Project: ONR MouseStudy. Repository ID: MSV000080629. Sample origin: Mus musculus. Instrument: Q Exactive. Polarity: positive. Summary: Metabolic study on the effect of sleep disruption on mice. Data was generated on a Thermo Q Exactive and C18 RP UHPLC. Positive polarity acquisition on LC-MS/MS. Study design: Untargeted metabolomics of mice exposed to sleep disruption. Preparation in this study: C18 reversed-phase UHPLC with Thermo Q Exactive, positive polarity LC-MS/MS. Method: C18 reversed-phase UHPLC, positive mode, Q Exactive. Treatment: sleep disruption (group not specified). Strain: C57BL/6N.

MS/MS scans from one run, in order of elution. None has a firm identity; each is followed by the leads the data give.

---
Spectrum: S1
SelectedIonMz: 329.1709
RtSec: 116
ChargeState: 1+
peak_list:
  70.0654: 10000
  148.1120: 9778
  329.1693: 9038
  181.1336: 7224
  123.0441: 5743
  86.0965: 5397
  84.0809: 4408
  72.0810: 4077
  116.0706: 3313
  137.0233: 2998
Ion formula probably C15H25N2O6+. Another ion of the same compound would help confirm this. (p = 0.72).
Peak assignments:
- 70.0654 = C4H8N+
- 72.0810 = C4H10N+
- 84.0809 = C5H10N+
- 86.0965 = C5H12N+
- 116.0706 = C5H10NO2+
- 123.0441 = C7H7O2+
- 137.0233 = C7H5O3+
- 148.1120 = C10H14N+
- 181.1336 = C10H17N2O+
- 329.1693 = C15H25N2O6+ (precursor)

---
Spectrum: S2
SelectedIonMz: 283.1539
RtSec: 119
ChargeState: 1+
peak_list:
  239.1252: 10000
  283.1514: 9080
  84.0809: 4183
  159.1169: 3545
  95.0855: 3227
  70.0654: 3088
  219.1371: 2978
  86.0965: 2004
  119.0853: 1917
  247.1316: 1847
Mass differences fit CH2O2 + H2O to 219.1371. By mass alone: 159.1169 C12H15+, 119.0853 C9H11+, 95.0855 C7H11+, 86.0965 C5H12N+, 84.0809 C5H10N+, 70.0654 C4H8N+. Often a marker: 86.0965 (leucine or isoleucine immonium), 84.0809 (lysine or pipecolate immonium), 70.0654 (proline immonium); isomers are possible.

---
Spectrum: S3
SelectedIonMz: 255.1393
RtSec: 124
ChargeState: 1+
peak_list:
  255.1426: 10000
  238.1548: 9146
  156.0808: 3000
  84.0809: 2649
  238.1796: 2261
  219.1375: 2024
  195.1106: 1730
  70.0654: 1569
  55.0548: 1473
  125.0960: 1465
By mass alone: 70.0654 C4H8N+, 55.0548 C4H7+. Often a marker: 70.0654 (proline immonium); isomers are possible.

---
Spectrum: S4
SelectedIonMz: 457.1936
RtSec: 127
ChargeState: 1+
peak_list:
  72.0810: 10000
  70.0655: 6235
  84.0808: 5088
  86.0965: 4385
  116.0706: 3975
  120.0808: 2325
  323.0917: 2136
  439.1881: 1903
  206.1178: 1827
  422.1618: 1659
By mass alone: 120.0808 C8H10N+, 116.0706 C5H10NO2+, 86.0965 C5H12N+, 84.0808 C5H10N+, 72.0810 C4H10N+, 70.0655 C4H8N+. Often a marker: 120.0808 (phenylalanine immonium), 86.0965 (leucine or isoleucine immonium), 84.0808 (lysine or pipecolate immonium); isomers are possible.

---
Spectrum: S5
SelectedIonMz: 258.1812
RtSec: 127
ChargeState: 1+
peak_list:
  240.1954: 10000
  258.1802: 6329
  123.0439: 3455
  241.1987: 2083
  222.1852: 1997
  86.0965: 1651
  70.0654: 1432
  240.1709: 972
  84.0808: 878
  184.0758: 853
By mass alone: 86.0965 C5H12N+, 84.0808 C5H10N+, 70.0654 C4H8N+.

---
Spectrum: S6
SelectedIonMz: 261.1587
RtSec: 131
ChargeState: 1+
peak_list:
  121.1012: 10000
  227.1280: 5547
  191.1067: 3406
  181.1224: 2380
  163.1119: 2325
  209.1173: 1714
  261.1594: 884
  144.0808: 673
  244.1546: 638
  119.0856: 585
By mass alone: 144.0808 C10H10N+, 119.0856 C9H11+.

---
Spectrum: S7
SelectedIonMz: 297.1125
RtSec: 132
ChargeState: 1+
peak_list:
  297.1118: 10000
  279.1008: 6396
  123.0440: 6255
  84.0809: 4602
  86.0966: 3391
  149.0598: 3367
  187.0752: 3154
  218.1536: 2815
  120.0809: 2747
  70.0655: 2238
The ion at 149.0598 would be the monomer if this is a proton-bound dimer. Mass differences fit H2O to 279.1008. By mass alone: 120.0809 C8H10N+, 86.0966 C5H12N+, 84.0809 C5H10N+, 70.0655 C4H8N+. Often a marker: 120.0809 (phenylalanine immonium), 86.0966 (leucine or isoleucine immonium), 84.0809 (lysine or pipecolate immonium); isomers are possible.

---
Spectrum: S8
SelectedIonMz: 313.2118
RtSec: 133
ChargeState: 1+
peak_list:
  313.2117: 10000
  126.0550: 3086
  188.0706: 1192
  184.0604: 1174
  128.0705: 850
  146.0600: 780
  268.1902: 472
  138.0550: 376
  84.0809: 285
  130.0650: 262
Mass differences fit CH3NO to 268.1902. By mass alone: 84.0809 C5H10N+.

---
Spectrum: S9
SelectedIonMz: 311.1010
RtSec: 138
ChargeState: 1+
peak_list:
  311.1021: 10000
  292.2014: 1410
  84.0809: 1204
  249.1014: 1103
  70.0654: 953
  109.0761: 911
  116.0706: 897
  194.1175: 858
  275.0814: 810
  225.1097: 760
Mass differences fit 2 H2O to 275.0814. By mass alone: 116.0706 C5H10NO2+, 109.0761 C6H9N2+, 84.0809 C5H10N+, 70.0654 C4H8N+. Often a marker: 84.0809 (lysine or pipecolate immonium), 70.0654 (proline immonium); isomers are possible.

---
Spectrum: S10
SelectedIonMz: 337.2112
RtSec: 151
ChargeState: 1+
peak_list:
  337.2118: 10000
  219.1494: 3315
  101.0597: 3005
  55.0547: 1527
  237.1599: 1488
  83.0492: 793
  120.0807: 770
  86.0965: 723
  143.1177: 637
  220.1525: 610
Ion formula probably C18H29N2O4+. This scan alone may not settle the call. (p = 0.72).
Peak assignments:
- 55.0547 = C4H7+
- 83.0492 = C5H7O+
- 86.0965 = C5H12N+
- 101.0597 = C5H9O2+
- 120.0807 = C8H10N+
- 143.1177 = C7H15N2O+
- 219.1494 = C13H19N2O+
- 237.1599 = C13H21N2O2+
- 337.2118 = C18H29N2O4+ (precursor)

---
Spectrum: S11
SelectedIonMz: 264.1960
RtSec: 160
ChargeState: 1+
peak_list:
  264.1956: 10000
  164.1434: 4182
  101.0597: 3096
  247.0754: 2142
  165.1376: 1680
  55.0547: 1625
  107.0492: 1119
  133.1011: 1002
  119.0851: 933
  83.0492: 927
Ion formula probably C16H26NO2+. (p = 0.62).
Peak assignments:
- 55.0547 = C4H7+
- 83.0492 = C5H7O+
- 101.0597 = C5H9O2+
- 107.0492 = C7H7O+
- 119.0851 = C9H11+
- 164.1434 = C11H18N+
- 264.1956 = C16H26NO2+ (precursor)

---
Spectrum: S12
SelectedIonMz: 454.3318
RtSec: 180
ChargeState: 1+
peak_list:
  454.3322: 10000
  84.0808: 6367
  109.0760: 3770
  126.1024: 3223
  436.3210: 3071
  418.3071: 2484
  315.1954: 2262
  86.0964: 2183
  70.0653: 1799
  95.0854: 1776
Ion formula probably C29H44NO3+. (p = 0.77).
Peak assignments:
- 70.0653 = C4H8N+
- 84.0808 = C5H10N+
- 86.0964 = C5H12N+
- 95.0854 = C7H11+
- 315.1954 = C20H27O3+
- 436.3210 = C29H42NO2+
- 454.3322 = C29H44NO3+ (precursor)

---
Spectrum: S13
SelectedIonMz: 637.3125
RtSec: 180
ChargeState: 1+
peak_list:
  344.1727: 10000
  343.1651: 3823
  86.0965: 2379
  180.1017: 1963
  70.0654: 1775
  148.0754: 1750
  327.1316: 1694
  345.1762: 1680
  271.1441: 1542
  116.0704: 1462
By mass alone: 116.0704 C5H10NO2+, 86.0965 C5H12N+, 70.0654 C4H8N+. Often a marker: 86.0965 (leucine or isoleucine immonium), 70.0654 (proline immonium); isomers are possible.

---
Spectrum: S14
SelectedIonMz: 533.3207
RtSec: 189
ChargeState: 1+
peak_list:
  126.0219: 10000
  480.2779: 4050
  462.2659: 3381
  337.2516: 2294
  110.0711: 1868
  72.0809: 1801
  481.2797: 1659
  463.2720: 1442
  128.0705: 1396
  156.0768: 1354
Tentatively taurohyocholic acid, CC(CCC(=O)NCCS(=O)(=O)O)C1CCC2C3C(O)C(O)C4CC(O)CCC4(C)C3CCC12C or a related isomer (C26H45NO7S, [M+NH4]+). Class: Steroids and steroid derivatives. (p = 0.65).
Peak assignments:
- 72.0809 = C4H10N+
- 126.0219 = C2H8NO3S+
- 128.0705 = C6H10NO2+
- 462.2659 = C26H40NO4S+
- 480.2779 = C26H42NO5S+
Candidates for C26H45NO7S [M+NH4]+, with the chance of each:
- taurohyocholic acid, CC(CCC(=O)NCCS(=O)(=O)O)C1CCC2C3C(O)C(O)C4CC(O)CCC4(C)C3CCC12C, p=18%
- CC(CCC(=O)NCCS(=O)(=O)O)C1CCC2C3(O)CCC4CC(O)CCC4(C)C3CC(O)C12C, p=9%
- other, p=73%

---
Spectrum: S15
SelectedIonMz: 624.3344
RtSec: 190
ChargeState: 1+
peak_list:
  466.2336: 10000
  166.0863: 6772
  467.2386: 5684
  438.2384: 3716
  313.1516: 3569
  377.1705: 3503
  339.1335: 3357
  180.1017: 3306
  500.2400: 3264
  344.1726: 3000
Unassigned.

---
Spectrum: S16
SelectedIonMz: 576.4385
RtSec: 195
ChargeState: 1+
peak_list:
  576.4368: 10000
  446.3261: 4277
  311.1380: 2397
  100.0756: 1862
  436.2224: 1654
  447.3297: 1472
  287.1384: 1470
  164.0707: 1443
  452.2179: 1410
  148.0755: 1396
Likely formula C33H57N3O5 ([M+H]+, ion C33H58N3O5+). (p = 0.76).
Peak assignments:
- 100.0756 = C5H10NO+
- 148.0755 = C9H10NO+
- 164.0707 = C9H10NO2+
- 287.1384 = C16H19N2O3+
- 311.1380 = C18H19N2O3+
- 446.3261 = C27H44NO4+
- 576.4368 = C33H58N3O5+ (precursor)
Candidates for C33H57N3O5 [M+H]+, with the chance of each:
- CC(=O)NCCCCNCCCNC(=O)CCC(C)C1CCC2C3C(O)CC4CC(O)CCC4(C)C3CC(=O)C12C (in silico), p=12%
- CC(=O)NCCCNCCCCNC(=O)CCC(C)C1CCC2C3C(O)CC4CC(O)CCC4(C)C3CC(=O)C12C (in silico), p=3%
- other, p=85%

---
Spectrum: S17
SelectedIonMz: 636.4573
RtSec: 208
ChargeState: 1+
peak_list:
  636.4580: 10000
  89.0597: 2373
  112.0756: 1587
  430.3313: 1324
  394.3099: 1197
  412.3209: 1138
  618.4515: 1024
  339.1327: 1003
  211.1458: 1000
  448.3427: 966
By mass alone: 89.0597 C4H9O2+. Often a marker: 89.0597 (polyethylene glycol unit); isomers are possible. Ranked ion formulas (unconfirmed): C35H62N3O7+, score 0.35.

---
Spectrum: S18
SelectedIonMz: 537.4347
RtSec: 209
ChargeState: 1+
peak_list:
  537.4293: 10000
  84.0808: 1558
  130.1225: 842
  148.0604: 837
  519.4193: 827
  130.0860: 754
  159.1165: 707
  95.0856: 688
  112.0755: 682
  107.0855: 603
By mass alone: 159.1165 C12H15+, 107.0855 C8H11+, 95.0856 C7H11+, 84.0808 C5H10N+. Often a marker: 84.0808 (lysine or pipecolate immonium); isomers are possible.

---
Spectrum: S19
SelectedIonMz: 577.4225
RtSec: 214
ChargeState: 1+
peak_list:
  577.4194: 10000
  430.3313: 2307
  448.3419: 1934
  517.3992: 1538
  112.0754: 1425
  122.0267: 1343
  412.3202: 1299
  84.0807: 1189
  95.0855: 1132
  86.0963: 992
Ion formula probably C33H57N2O6+. (p = 0.55).
Peak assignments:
- 84.0807 = C5H10N+
- 86.0963 = C5H12N+
- 95.0855 = C7H11+
- 112.0754 = C6H10NO+
- 412.3202 = C27H42NO2+
- 430.3313 = C27H44NO3+
- 448.3419 = C27H46NO4+
- 517.3992 = C31H53N2O4+
- 577.4194 = C33H57N2O6+ (precursor)

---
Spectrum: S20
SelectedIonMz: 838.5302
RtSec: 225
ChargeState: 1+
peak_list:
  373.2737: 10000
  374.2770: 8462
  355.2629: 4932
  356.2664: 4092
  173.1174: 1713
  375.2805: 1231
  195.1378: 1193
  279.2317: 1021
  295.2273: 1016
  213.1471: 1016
Not annotated.

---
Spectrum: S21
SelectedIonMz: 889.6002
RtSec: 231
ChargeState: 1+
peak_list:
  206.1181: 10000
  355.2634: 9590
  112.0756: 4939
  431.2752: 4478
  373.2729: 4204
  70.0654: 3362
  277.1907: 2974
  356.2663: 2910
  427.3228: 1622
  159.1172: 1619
By mass alone: 159.1172 C12H15+, 70.0654 C4H8N+. Often a marker: 70.0654 (proline immonium); isomers are possible.

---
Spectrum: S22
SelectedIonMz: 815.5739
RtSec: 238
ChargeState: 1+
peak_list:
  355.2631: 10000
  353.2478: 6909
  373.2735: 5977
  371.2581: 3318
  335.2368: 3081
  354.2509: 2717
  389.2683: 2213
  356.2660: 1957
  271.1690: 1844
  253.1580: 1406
Unassigned.

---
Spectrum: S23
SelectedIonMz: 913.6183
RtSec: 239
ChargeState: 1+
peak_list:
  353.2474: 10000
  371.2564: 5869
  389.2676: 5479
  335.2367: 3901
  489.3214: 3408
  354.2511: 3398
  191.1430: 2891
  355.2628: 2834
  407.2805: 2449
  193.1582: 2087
Ion formula probably C52H85N2O11+. This spectrum alone may not be enough to confirm it. (p = 0.60).
Peak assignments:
- 191.1430 = C13H19O+
- 193.1582 = C13H21O+
- 335.2367 = C24H31O+
- 353.2474 = C24H33O2+
- 355.2628 = C24H35O2+
- 389.2676 = C24H37O4+
- 407.2805 = C24H39O5+
- 489.3214 = C29H45O6+
Candidates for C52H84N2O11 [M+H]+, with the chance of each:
- CC(CCC(=O)NCC(=O)OC1CCC2(C)C(C1)CC(O)C1C2CC(O)C2(C)C(C(C)CCC(=O)NCC(=O)O)CCC12)C1CCC2C3C(O)CC4CC(O)CCC4(C)C3CC(O)C12C, p=34%
- other, p=66%

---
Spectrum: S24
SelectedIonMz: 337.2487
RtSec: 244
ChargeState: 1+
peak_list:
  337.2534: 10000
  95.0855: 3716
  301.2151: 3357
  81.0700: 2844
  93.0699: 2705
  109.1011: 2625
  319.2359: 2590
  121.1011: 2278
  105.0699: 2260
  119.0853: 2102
By mass alone: 119.0853 C9H11+, 109.1011 C8H13+, 105.0699 C8H9+, 95.0855 C7H11+, 93.0699 C7H9+, 81.0700 C6H9+.

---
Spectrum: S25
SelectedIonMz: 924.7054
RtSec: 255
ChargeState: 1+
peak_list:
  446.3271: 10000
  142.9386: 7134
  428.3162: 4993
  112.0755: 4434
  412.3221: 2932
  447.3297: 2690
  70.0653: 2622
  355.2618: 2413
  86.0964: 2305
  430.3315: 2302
By mass alone: 86.0964 C5H12N+, 70.0653 C4H8N+. Often a marker: 86.0964 (leucine or isoleucine immonium), 70.0653 (proline immonium); isomers are possible.

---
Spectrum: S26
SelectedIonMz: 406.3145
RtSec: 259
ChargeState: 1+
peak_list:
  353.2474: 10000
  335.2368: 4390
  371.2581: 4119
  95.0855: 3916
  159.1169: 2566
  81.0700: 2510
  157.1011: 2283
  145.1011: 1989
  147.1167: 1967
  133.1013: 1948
By mass alone: 159.1169 C12H15+, 157.1011 C12H13+, 147.1167 C11H15+, 145.1011 C11H13+, 95.0855 C7H11+, 81.0700 C6H9+.

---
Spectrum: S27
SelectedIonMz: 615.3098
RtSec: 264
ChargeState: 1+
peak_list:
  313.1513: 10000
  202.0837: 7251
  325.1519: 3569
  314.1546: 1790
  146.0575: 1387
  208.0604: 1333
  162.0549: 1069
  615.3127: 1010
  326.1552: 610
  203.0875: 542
[M+Na]+ of C33H44N4O6, probably Urobilinogen, CCC1=C(C)C(Cc2[nH]c(Cc3[nH]c(CC4NC(=O)C(C)=C4CC)c(C)c3CCC(=O)O)c(CCC(=O)O)c2C)NC1=O. Class: Tetrapyrroles and derivatives. (p = 0.72).
Peak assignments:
- 146.0575 = C7H9NNaO+
- 162.0549 = C9H8NO2+
- 202.0837 = C10H13NNaO2+
- 208.0604 = C10H10NO4+
- 615.3127 = C33H44N4NaO6+ (precursor)
Candidates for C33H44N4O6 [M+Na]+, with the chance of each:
- Urobilinogen, CCC1=C(C)C(Cc2[nH]c(Cc3[nH]c(CC4NC(=O)C(C)=C4CC)c(C)c3CCC(=O)O)c(CCC(=O)O)c2C)NC1=O, p=72%
- CCC1=C(C)C(Cc2[nH]c(Cc3[nH]c(CC4NC(=O)C(CC)=C4C)c(C)c3CCC(=O)O)c(CCC(=O)O)c2C)NC1=O, p=8%
- other, p=20%

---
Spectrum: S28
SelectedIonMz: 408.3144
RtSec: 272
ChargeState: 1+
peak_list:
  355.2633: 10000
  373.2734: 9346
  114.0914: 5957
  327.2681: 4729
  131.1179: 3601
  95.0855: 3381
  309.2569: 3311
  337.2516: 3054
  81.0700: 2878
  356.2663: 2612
By mass alone: 95.0855 C7H11+, 81.0700 C6H9+.

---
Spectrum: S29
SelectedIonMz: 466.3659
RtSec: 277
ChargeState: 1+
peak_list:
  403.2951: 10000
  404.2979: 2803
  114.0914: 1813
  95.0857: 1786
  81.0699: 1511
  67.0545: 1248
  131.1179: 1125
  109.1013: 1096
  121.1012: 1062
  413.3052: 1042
Ion formula probably C31H48NO2+. Another ion of the same compound would help confirm this.

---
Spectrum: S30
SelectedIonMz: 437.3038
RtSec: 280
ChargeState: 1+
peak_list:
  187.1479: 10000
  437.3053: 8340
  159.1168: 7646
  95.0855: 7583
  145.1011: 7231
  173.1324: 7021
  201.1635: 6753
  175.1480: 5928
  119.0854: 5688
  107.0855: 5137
Ion formula probably C27H42NaO3+. Another ion of the same compound would help confirm this. (p = 0.88).
Peak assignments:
- 95.0855 = C7H11+
- 107.0855 = C8H11+
- 119.0854 = C9H11+
- 145.1011 = C11H13+
- 159.1168 = C12H15+
- 173.1324 = C13H17+
- 175.1480 = C13H19+
- 187.1479 = C14H19+
- 201.1635 = C15H21+
- 437.3053 = C27H42NaO3+ (precursor)
